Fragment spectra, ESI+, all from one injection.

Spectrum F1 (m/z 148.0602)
56.965: 13 / 59.050: 13 <C3H7O+ (loss of C2H3NO3)> / 69.034: 17 <C4H5O+ (loss of CH5NO3)> / 83.049: 16 / 84.044: 100 <C4H6NO+ (loss of CH2O2 + H2O)> / 85.028: 23 <C4H5O2+ (loss of CH5NO2)> / 87.063: 13 / 91.054: 14 / 95.049: 13 / 102.055: 25 <C4H8NO2+ (loss of CH2O2)> / 103.039: 18 <C4H7O3+ (loss of CH3NO)> / 105.033: 65 / 126.055: 21 / 130.050: 33 <C5H8NO3+ (loss of H2O)>
Assignment: C5H10NO4+; most likely C5H9NO4 as [M+H]+. No structure assigned. This scan alone may not settle the call. Estimated probability 0.73. It comes off at 77 s.
Candidates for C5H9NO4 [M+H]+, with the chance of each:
glutamic acid, NC(CCC(=O)O)C(=O)O (23%)
4-Hydroxyglutamate semialdehyde, NC(CC(O)C=O)C(=O)O (11%)
other (66%)

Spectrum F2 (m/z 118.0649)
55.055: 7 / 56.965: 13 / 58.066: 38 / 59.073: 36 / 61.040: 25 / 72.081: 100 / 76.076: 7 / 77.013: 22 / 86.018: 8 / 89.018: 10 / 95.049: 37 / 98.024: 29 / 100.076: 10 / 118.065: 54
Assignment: Ion formula probably C8H8N+. It comes off at 77 s.

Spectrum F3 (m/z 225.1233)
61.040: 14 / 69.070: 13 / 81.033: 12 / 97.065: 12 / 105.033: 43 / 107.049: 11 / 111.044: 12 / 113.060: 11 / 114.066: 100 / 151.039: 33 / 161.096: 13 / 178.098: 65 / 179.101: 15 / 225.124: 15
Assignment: Ion formula probably C11H17N2O3+. It comes off at 78 s.

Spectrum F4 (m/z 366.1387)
61.040: 12 / 81.070: 16 <C6H9+> / 105.033: 8 <C7H5O+> / 109.065: 27 <C7H9O+> / 127.075: 25 <C7H11O2+> / 130.050: 13 / 137.060: 95 <C8H9O2+> / 144.081: 20 / 155.070: 53 <C8H11O3+> / 157.076: 12 / 173.081: 100 <C8H13O4+> / 203.081: 32 / 206.118: 25 <C12H16NO2+> / 220.042: 10
Assignment: Ion formula probably C14H24NO10+. Estimated probability 0.77. It comes off at 78 s.

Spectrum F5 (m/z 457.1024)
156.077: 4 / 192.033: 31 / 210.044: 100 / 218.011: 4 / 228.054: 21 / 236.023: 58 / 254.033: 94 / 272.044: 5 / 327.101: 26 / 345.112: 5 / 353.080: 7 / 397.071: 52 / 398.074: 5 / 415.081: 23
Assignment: Tentative formulas, best first: C17H21N4O9S+ (score 0.19, explains 95%). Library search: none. It comes off at 79 s.

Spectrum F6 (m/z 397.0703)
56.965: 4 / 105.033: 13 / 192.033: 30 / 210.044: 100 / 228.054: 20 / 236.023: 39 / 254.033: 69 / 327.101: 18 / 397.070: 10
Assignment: Tentative formulas, best first: C16H17N2O8S+ (score 0.39, explains 85%). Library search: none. It comes off at 79 s.

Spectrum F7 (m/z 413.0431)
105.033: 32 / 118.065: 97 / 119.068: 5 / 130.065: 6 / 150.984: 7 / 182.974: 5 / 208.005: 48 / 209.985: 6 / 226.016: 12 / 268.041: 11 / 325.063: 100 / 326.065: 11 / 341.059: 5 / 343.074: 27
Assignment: Likely iron adduct ion: FeC18H17N2O6+. Estimated probability 0.65. It comes off at 80 s.

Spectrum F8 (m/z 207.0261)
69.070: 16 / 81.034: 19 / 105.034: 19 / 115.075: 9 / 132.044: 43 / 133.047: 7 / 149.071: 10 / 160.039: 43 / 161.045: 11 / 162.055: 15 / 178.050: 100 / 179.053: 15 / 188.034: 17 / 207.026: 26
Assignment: Ion formula probably C8H8NaO5+. This ion alone may not settle the call. Some main peaks are unassigned, so the spectrum may be mixed. It comes off at 80 s.

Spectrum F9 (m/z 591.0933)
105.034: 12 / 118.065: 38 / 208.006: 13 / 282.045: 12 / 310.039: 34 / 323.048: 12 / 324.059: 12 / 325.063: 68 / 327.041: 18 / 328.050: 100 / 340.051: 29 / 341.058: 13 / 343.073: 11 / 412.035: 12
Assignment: Small ions: 118.065 C8H8N+. Tentative formulas, best first: C21H23N2O18+ (score 0.20, explains 95%). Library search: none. It comes off at 81 s.

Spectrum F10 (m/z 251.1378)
72.081: 25 <C4H10N+> / 91.054: 38 <C7H7+> / 120.081: 77 <C8H10N+> / 122.027: 89 / 149.107: 39 <C9H13N2+> / 164.037: 42 / 166.086: 50 <C9H12NO2+ (loss of C4H7NO)> / 177.055: 35 <C10H9O3+ (loss of C3H10N2)> / 188.107: 78 <C12H14NO+ (loss of CH5NO2)> / 193.097: 33 <C10H13N2O2+ (loss of C3H6O)> / 209.118: 24 <C12H17O3+ (loss of CH2N2)> / 234.112: 100 <C13H16NO3+ (loss of NH3)> / 235.117: 17 / 251.140: 22 <C13H19N2O3+ (precursor)>
Assignment: Ion formula probably C13H19N2O3+. This scan alone may not settle the call. Estimated probability 0.73. It comes off at 81 s.
Candidates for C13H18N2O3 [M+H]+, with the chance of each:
2-(4-aminobutanoylamino)-3-phenylpropanoic acid, NCCCC(=O)NC(Cc1ccccc1)C(=O)O (in silico) (13%)
other (87%)

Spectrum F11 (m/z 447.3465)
61.040: 35 / 69.070: 34 <C5H9+> / 95.086: 37 <C7H11+> / 97.101: 23 <C7H13+> / 105.034: 57 <C7H5O+> / 107.086: 27 <C8H11+> / 109.101: 52 <C8H13+> / 133.101: 22 <C10H13+> / 135.117: 68 <C10H15+> / 144.080: 22 / 165.164: 24 <C12H21+> / 175.148: 75 <C13H19+> / 193.158: 100 <C13H21O+> / 211.169: 39 <C13H23O2+>
Assignment: Ion formula probably C28H47O4+. This scan alone may not settle the call. Estimated probability 0.77. It comes off at 81 s.

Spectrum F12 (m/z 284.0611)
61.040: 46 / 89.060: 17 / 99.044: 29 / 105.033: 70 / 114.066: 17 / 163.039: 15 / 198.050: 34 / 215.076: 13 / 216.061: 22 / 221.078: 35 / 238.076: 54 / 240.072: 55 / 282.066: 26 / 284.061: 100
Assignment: Losses from the precursor: CO2 to 240.072. Small ions: 114.066 C4H8N3O+. Formula: undetermined. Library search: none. It comes off at 81 s.

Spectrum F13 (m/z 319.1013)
72.081: 5 / 85.028: 11 <C4H5O2+> / 97.065: 7 <C6H9O+> / 101.023: 8 <C4H5O3+> / 114.066: 10 / 118.065: 6 / 141.018: 8 <C6H5O4+> / 143.070: 100 <C7H11O3+> / 192.033: 8 / 210.044: 25 / 236.023: 18 / 254.033: 35 / 278.044: 10 / 296.054: 9
Assignment: Ion formula probably C13H19O9+. Estimated probability 0.59. It comes off at 81 s.

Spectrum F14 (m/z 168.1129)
93.070: 4 <C7H9+ (loss of CH5N3O)> / 98.096: 9 <C6H12N+ (loss of C2H2N2O)> / 107.085: 5 / 111.044: 3 / 114.066: 13 <C4H8N3O+ (loss of C4H6)> / 121.101: 4 / 122.060: 4 <C7H8NO+ (loss of CH6N2)> / 123.044: 4 / 123.080: 3 / 124.050: 11 <C5H6N3O+ (loss of C3H8)> / 126.055: 8 / 142.061: 4 / 153.090: 12 <C7H11N3O+•> / 168.113: 100 <C8H14N3O+ (precursor)>
Assignment: C8H14N3O+; most likely C8H13N3O as [M+H]+. No structure assigned. Estimated probability 0.86. It comes off at 82 s.

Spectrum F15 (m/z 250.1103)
61.040: 7 / 69.070: 12 <C5H9+> / 76.022: 11 <C2H6NS+> / 91.054: 6 <C7H7+> / 118.032: 9 <C4H8NOS+> / 120.081: 9 <C8H10N+> / 122.027: 100 <C3H8NO2S+> / 146.027: 8 <C5H8NO2S+> / 150.984: 6 / 164.038: 52 <C5H10NO3S+ (loss of C5H10O)> / 188.107: 7 / 208.005: 14 / 225.031: 5 / 234.113: 11
Assignment: C10H20NO4S+; most likely C10H19NO4S as [M+H]+. No structure assigned. Class: Carboxylic acids and derivatives. Estimated probability 0.72. It comes off at 82 s.
Candidates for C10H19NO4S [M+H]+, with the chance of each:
N-acetylfelinine*, CC(=O)NC(CSC(C)(C)CCO)C(=O)O (18%)
other (82%)

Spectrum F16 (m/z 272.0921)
61.040: 3 / 70.065: 2 <C4H8N+> / 105.033: 8 <C7H5O+> / 111.044: 2 <C6H7O2+> / 114.066: 5 / 130.050: 2 <C5H8NO3+> / 152.032: 9 <C5H7NNaO3+> / 186.019: 30 <C5H9NNaO3S+ (loss of C5H10O)> / 207.063: 2 / 211.108: 16 / 212.110: 2 / 230.083: 2 <C8H17NNaO3S+ (loss of C2H2O)> / 253.154: 2 / 272.092: 100 <C10H19NNaO4S+ (precursor)>
Assignment: C10H19NNaO4S+; most likely C10H19NO4S as [M+Na]+. No structure assigned. Class: Carboxylic acids and derivatives. Estimated probability 0.89. It comes off at 83 s.
Candidates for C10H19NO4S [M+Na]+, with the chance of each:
N-acetylfelinine*, CC(=O)NC(CSC(C)(C)CCO)C(=O)O (38%)
other (62%)

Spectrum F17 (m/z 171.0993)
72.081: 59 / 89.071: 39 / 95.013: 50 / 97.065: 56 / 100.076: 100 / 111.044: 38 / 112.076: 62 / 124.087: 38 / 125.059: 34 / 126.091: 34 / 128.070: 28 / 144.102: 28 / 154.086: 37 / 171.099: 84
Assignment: Small ions: 124.087 C6H10N3+, 112.076 C6H10NO+, 111.044 C6H7O2+, 100.076 C5H10NO+, 97.065 C6H9O+. Formula: undetermined. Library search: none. It comes off at 84 s.

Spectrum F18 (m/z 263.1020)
61.040: 12 / 70.029: 100 <C3H4NO+> / 104.053: 11 / 105.033: 10 <C7H5O+> / 120.081: 16 <C8H10N+> / 132.066: 12 <C5H10NO3+> / 132.081: 35 <C9H10N+> / 146.060: 26 <C9H8NO+> / 146.096: 12 <C10H12N+> / 172.075: 32 <C11H10NO+ (loss of C2H5NO3)> / 188.070: 46 <C11H10NO2+ (loss of C2H5NO2)> / 189.102: 59 <C11H13N2O+ (loss of C2H2O3)> / 217.097: 44 <C12H13N2O2+ (loss of CH2O2)> / 245.092: 22 <C13H13N2O3+ (loss of H2O)>
Assignment: C13H15N2O4+; most likely C13H14N2O4 as [M+H]+. No structure assigned. This scan alone may not settle the call. Estimated probability 0.83. It comes off at 84 s.
Candidates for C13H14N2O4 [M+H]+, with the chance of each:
O=C(O)CC1NC(=O)C(Cc2ccccc2)NC1=O (19%)
2-(3-amino-2,5-dioxopyrrolidin-1-yl)-3-phenylpropanoic acid, NC1CC(=O)N(C(Cc2ccccc2)C(=O)O)C1=O (4%)
6-amino-3-benzyl-1,4-oxazocane-2,5,8-trione, NC1CC(=O)OC(=O)C(Cc2ccccc2)NC1=O (3%)
5-benzyl-1-methyl-3,6-dioxopiperazine-2-carboxylic acid, CN1C(=O)C(Cc2ccccc2)NC(=O)C1C(=O)O (3%)
other (71%)

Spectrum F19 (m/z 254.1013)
81.034: 13 <C5H5O+> / 119.049: 5 <C8H7O+> / 136.076: 100 <C8H10NO+ tyrosine immonium> / 165.055: 8 <C9H9O3+ from *C(Cc1ccc(O)cc1)C(=O)O> / 176.070: 5 <C10H10NO2+ (loss of C2H6O3)> / 182.081: 4 <C9H12NO3+ from *NC(Cc1ccc(O)cc1)C(=O)O> / 188.071: 13 <C11H10NO2+ (loss of CH6O3)> / 190.086: 5 <C11H12NO2+ (loss of CH2O2 + H2O)> / 206.082: 8 <C11H12NO3+ (loss of CH4O2)> / 208.097: 45 <C11H14NO3+ (loss of CH2O2)> / 210.043: 5 / 218.080: 7 <C12H12NO3+ (loss of 2 H2O)> / 236.091: 5 <C12H14NO4+ (loss of H2O)> / 254.100: 18 <C12H16NO5+ (precursor)>
Assignment: [M+H]+ of C12H15NO5, probably N-Lactoyl-tyrosine (N-Lac-Tyr), CC(O)C(=O)NC(Cc1ccc(O)cc1)C(=O)O. Class: Carboxylic acids and derivatives. Estimated probability 0.84. It comes off at 85 s.
Candidates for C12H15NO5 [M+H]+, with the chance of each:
N-Lactoyl-tyrosine (N-Lac-Tyr), CC(O)C(=O)NC(Cc1ccc(O)cc1)C(=O)O (84%)
other (16%)

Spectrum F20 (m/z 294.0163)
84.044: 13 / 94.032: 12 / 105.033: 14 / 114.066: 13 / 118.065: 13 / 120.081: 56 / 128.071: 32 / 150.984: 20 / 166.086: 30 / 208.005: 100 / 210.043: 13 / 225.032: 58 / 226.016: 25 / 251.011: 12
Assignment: Losses from the precursor: HNCO to 251.011. Small ions: 118.065 C8H8N+, 84.044 C4H6NO+. Formula: undetermined. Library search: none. It comes off at 86 s.

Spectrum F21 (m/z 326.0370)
60.081: 12 / 85.028: 100 <C4H5O2+> / 137.060: 24 <C8H9O2+> / 141.018: 11 / 150.055: 82 <C8H8NO2+> / 232.029: 16 <C9H6N5OS+ (loss of C2H6O2S)> / 233.036: 52 <C9H7N5OS+•> / 246.044: 20 <C10H8N5OS+ (loss of CH4O2S)> / 260.023: 25 <C10H6N5O2S+ (loss of CH6OS)> / 261.031: 38 <C10H7N5O2S+•> / 267.071: 15 / 295.017: 12 / 308.026: 67 <C11H10N5O2S2+ (loss of H2O)> / 326.037: 91 <C11H12N5O3S2+ (precursor)>
Assignment: [M+H]+ of C11H11N5O3S2, probably Urothion, CSc1c(C(O)CO)sc2nc3nc(N)[nH]c(=O)c3nc12. Estimated probability 0.75. It comes off at 86 s.
Candidates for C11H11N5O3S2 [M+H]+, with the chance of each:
Urothion, CSc1c(C(O)CO)sc2nc3nc(N)[nH]c(=O)c3nc12 (75%)
other (25%)

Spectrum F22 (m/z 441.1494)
84.044: 30 <C4H6NO+> / 85.028: 10 <C4H5O2+> / 91.054: 18 <C7H7+> / 105.033: 29 <C7H5O+> / 118.065: 29 <C8H8N+> / 129.066: 28 <C5H9N2O2+> / 130.050: 100 <C5H8NO3+> / 136.076: 37 <C8H10NO+> / 147.076: 12 <C5H11N2O3+> / 204.044: 13 / 247.108: 15 <C13H15N2O3+> / 265.117: 15 <C13H17N2O4+> / 311.123: 29 <C14H19N2O6+> / 329.134: 20 <C14H21N2O7+>
Assignment: C19H25N2O10+; most likely C19H24N2O10 as [M+H]+. No structure assigned. Estimated probability 0.79. It comes off at 86 s.

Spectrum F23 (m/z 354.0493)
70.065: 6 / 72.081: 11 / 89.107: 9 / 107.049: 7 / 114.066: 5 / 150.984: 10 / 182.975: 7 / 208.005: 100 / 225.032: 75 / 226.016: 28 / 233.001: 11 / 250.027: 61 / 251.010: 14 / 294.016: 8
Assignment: Small ions: 107.049 C7H7O+, 89.107 C4H13N2+, 72.081 C4H10N+, 70.065 C4H8N+. Tentative formulas, best first: C12H12N5O6S+ (score 0.18, explains 92%). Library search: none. It comes off at 87 s.

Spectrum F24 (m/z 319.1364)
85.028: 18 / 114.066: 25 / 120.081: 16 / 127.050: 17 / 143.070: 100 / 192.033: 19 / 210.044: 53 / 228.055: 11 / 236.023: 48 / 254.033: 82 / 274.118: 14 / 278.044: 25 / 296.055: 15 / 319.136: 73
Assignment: Likely calcium adduct ion: CaC12H27N2O3S+. Estimated probability 0.51. It comes off at 87 s.

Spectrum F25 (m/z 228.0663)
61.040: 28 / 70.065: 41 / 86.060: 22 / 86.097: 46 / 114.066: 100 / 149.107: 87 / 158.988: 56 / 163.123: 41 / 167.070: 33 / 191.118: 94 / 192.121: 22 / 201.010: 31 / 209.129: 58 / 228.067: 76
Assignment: Ion formula probably C8H15NNaO3S+. This ion alone may not settle the call. It comes off at 88 s.

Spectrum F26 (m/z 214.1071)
56.965: 19 / 61.040: 33 / 72.081: 65 <C4H10N+> / 116.997: 20 / 126.091: 19 <C7H12NO+ (loss of C3H4O3)> / 133.101: 19 / 134.060: 57 <C8H8NO+ (loss of C2H8O3)> / 135.008: 24 / 150.007: 100 / 154.122: 45 / 168.018: 49 / 192.029: 51 / 196.096: 37 <C10H14NO3+ (loss of H2O)> / 214.108: 36 <C10H16NO4+ (precursor)>
Assignment: C10H16NO4+; most likely C10H15NO4 as [M+H]+. No structure assigned. Estimated probability 0.75. It comes off at 88 s.

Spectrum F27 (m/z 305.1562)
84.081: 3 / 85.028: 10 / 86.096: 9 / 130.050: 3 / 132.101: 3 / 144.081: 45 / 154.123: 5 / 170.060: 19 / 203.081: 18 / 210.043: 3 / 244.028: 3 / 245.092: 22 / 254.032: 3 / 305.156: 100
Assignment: Small ions: 86.096 C5H12N+, 85.028 C4H5O2+, 84.081 C5H10N+. Formula: undetermined. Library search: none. It comes off at 89 s.

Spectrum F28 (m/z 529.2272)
84.044: 12 <C4H6NO+> / 91.054: 8 <C7H7+> / 129.066: 14 <C5H9N2O2+> / 130.050: 100 <C5H8NO3+> / 136.076: 16 <C8H10NO+> / 147.076: 12 <C5H11N2O3+> / 247.107: 4 <C13H15N2O3+> / 248.090: 10 / 265.116: 56 / 287.100: 32
Assignment: Ion formula probably C26H33N4O8+. Estimated probability 0.80. It comes off at 89 s.

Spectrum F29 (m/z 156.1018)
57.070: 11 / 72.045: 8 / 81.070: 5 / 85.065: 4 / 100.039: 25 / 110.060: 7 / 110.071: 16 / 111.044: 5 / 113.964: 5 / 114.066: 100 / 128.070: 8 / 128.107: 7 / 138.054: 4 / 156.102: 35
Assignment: The ion is C8H14NO2+. It comes off at 90 s.

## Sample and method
Species: Homo sapiens
Acquired on: Q Exactive
This injection: clinical group: type 1 diabetes, overweight; method: C18 RP-UHPLC, positive mode, Q Exactive; material: urine
Title: IIN - Seed Urine Data
